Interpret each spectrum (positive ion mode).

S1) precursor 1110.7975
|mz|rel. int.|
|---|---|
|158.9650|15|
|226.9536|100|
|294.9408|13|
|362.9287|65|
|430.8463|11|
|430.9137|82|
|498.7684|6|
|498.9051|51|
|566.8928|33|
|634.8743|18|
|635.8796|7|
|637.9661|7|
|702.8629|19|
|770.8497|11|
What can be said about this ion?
Probably not a sample metabolite as such: salt cluster ion, C16H12O28F6Na15+. Retention 11.4 min.

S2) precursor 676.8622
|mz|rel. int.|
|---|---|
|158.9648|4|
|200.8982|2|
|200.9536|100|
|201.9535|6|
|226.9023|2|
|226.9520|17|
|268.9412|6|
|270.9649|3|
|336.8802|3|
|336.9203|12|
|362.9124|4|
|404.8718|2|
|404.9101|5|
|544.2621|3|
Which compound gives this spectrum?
Reads as inorganic or metal-containing ion. Retention 12.2 min.

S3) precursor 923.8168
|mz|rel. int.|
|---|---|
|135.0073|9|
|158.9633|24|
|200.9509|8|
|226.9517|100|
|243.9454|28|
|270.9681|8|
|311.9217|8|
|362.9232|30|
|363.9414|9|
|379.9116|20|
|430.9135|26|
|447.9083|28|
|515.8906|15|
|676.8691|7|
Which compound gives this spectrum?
Probably not a sample metabolite as such: salt cluster ion, C13H16NO24Na12K2+. This scan alone may not settle the call. Retention 12.1 min.

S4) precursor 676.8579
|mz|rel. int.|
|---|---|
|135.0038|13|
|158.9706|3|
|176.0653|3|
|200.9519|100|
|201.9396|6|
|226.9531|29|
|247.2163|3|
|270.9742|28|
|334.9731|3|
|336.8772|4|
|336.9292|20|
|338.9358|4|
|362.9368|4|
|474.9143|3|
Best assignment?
Reads as inorganic or metal-containing ion. Retention 12.1 min.

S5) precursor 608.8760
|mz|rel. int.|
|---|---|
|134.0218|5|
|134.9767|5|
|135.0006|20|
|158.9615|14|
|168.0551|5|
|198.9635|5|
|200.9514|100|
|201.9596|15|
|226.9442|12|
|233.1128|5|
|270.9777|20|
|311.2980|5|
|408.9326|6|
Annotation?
Reads as inorganic or metal-containing ion. Retention 12.0 min.

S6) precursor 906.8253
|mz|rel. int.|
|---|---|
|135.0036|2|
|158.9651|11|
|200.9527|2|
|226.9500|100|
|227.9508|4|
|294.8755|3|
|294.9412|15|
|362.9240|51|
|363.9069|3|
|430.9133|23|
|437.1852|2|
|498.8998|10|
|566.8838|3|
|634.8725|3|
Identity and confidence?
Probably not a sample metabolite as such: salt cluster ion, C13H13O26Na14+. Retention 11.5 min.

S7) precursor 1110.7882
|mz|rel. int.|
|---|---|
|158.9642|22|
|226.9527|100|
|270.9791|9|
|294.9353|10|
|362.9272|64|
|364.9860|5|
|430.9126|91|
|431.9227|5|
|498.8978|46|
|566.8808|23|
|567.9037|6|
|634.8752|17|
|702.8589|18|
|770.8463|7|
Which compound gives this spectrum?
Probably not a sample metabolite as such: salt cluster ion, C16H12O28F6Na15+. Retention 12.0 min.

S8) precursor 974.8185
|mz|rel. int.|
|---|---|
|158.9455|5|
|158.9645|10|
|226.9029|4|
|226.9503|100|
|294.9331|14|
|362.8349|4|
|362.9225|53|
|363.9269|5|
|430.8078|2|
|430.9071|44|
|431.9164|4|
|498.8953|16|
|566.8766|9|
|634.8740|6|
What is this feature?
Probably not a sample metabolite as such: salt cluster ion, C14H14O28Na15+. Retention 12.2 min.

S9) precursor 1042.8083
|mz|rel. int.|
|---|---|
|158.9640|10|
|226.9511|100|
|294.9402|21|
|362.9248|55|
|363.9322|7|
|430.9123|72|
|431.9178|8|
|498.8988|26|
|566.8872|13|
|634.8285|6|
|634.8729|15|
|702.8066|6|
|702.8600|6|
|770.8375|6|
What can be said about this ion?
Probably not a sample metabolite as such: salt cluster ion, C15H13O28F3Na15+. Retention 11.7 min.

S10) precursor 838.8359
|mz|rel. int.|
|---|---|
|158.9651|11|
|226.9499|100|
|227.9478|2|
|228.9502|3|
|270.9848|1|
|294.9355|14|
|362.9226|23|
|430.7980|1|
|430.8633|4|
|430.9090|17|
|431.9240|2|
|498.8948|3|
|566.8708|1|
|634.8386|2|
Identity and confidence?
Probably not a sample metabolite as such: salt cluster ion, C12H8O20F6Na11+. Retention 11.9 min.

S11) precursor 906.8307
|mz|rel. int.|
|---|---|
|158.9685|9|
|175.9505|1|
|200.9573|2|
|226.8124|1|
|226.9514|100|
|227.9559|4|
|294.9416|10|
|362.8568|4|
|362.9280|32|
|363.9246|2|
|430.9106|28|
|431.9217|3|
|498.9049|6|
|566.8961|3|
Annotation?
Probably not a sample metabolite as such: salt cluster ion, C13H13O26Na14+. This scan alone may not settle the call. Retention 12.0 min.

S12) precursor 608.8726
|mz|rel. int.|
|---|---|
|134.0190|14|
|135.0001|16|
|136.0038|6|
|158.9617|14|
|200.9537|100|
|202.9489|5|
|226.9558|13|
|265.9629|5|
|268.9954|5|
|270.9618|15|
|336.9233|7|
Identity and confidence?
Reads as inorganic or metal-containing ion. Retention 11.7 min.

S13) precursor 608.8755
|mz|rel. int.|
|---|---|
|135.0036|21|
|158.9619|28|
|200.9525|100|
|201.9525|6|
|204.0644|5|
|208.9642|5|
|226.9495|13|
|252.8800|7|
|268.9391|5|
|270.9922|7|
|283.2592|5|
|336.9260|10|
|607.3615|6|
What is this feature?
Reads as inorganic or metal-containing ion. Retention 12.1 min.

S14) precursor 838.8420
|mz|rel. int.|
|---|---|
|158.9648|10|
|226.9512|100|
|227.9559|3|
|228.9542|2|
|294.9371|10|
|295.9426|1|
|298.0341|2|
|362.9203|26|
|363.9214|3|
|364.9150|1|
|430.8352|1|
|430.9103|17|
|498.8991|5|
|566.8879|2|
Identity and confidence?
Probably not a sample metabolite as such: salt cluster ion, C12H8O20F6Na11+. Retention 11.4 min.

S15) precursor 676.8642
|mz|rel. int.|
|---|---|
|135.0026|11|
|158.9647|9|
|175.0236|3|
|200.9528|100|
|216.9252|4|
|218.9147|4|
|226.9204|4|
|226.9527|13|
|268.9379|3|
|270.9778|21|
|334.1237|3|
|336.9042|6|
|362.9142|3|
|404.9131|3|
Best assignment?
Reads as inorganic or metal-containing ion. Retention 12.1 min.

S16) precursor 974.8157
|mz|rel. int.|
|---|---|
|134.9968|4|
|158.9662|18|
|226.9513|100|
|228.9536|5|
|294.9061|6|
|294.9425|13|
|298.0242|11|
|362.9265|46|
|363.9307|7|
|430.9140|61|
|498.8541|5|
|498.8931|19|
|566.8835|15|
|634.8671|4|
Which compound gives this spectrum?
Probably not a sample metabolite as such: salt cluster ion, C14H14O28Na15+. Retention 11.6 min.

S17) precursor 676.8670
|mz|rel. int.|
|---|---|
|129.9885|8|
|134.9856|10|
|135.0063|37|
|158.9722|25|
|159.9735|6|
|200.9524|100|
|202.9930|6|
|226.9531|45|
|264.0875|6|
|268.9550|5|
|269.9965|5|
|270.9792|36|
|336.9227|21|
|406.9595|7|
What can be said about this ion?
Reads as inorganic or metal-containing ion. Retention 11.3 min.

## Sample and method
Source given for the study: animalia
Instrument: maXis
Preparation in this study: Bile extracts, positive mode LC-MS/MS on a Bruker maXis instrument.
Run details: material: bile; method: positive mode LC-MS/MS, maXis
Dataset: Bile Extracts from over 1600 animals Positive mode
Tags: Bile Acids, Animals, Bile Salts
MassIVE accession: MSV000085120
